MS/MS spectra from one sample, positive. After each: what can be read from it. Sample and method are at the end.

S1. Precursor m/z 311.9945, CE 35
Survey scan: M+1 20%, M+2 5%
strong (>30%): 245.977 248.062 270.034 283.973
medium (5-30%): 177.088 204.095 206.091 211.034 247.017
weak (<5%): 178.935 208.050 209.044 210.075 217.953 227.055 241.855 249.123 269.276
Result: Reads as inorganic or metal-containing ion. A better scan would help confirm this. Confidence 0.78. tR 156 s.

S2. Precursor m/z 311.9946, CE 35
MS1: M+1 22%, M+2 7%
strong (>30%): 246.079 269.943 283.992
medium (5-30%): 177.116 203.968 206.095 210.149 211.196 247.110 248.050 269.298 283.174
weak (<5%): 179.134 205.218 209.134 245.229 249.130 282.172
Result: Reads as inorganic or metal-containing ion. A better scan would help confirm this. Confidence 0.78. tR 158 s.

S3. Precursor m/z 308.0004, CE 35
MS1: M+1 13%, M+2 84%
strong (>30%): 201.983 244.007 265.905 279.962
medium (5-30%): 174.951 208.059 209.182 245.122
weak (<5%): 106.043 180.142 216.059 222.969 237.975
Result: Reads as inorganic or metal-containing ion. A better scan would help confirm this. Confidence 0.78. tR 159 s.

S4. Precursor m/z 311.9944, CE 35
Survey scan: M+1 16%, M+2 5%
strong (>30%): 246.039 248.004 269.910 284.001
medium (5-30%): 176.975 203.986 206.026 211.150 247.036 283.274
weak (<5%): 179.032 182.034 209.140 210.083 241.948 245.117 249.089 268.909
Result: Reads as inorganic or metal-containing ion. A better scan would help confirm this. Confidence 0.78. tR 159 s.

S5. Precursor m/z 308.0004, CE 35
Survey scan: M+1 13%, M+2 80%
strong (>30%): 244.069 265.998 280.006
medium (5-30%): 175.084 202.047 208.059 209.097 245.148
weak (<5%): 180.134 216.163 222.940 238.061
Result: Reads as inorganic or metal-containing ion. A better scan would help confirm this. Confidence 0.78. tR 161 s.

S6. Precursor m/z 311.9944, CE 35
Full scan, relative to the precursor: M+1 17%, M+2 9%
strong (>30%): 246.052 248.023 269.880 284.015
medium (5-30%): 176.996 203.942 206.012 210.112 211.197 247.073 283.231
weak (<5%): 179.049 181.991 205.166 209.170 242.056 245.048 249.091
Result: Reads as inorganic or metal-containing ion. A better scan would help confirm this. Confidence 0.78. tR 161 s.

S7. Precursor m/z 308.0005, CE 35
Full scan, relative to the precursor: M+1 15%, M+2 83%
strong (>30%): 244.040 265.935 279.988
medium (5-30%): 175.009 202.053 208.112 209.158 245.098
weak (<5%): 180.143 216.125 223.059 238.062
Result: Reads as inorganic or metal-containing ion. A better scan would help confirm this. Confidence 0.78. tR 162 s.

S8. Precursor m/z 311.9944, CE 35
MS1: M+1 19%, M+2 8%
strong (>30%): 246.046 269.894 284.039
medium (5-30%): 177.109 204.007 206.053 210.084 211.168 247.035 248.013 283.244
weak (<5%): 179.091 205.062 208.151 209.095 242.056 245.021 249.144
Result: Reads as inorganic or metal-containing ion. A better scan would help confirm this. Confidence 0.78. tR 163 s.

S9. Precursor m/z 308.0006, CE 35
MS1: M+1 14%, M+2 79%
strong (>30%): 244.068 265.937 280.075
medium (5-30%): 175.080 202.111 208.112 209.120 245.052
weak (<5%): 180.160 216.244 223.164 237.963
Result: Reads as inorganic or metal-containing ion. A better scan would help confirm this. Confidence 0.78. tR 164 s.

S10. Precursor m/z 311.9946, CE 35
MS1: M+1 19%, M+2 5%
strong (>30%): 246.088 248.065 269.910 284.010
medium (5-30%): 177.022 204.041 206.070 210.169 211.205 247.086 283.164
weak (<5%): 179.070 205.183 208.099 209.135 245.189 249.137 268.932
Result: Reads as inorganic or metal-containing ion. A better scan would help confirm this. Confidence 0.78. tR 164 s.

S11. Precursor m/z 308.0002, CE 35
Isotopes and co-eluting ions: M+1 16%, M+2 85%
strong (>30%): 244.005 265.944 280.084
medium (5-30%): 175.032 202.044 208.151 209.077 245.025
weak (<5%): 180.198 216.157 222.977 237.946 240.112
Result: Reads as inorganic or metal-containing ion. A better scan would help confirm this. Confidence 0.78. tR 167 s.

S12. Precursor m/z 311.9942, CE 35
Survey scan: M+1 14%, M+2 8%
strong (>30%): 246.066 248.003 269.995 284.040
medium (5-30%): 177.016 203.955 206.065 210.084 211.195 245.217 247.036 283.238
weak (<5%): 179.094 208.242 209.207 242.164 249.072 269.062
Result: Reads as inorganic or metal-containing ion. A better scan would help confirm this. Confidence 0.78. tR 167 s.

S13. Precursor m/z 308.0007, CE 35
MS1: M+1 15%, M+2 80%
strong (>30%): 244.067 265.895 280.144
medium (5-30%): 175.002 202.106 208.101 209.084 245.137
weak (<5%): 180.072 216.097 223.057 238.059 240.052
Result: Reads as inorganic or metal-containing ion. A better scan would help confirm this. Confidence 0.78. tR 168 s.

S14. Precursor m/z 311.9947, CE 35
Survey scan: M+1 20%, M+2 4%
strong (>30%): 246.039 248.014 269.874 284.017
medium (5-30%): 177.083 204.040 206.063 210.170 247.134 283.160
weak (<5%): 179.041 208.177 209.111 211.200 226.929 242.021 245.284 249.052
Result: Reads as inorganic or metal-containing ion. A better scan would help confirm this. Confidence 0.78. tR 169 s.

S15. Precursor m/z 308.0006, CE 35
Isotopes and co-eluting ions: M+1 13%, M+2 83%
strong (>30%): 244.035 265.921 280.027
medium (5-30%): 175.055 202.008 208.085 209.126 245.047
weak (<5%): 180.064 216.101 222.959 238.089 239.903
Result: Reads as inorganic or metal-containing ion. A better scan would help confirm this. Confidence 0.78. tR 170 s.

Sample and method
Study organism: Brassica oleracea var. capitata
Acquired on: LTQ-FT (Thermo Fisher Scientific)
Sample metadata: organism: Brassica oleracea var. capitata; tissue: leaf; cultivar: Hatukoi
Project: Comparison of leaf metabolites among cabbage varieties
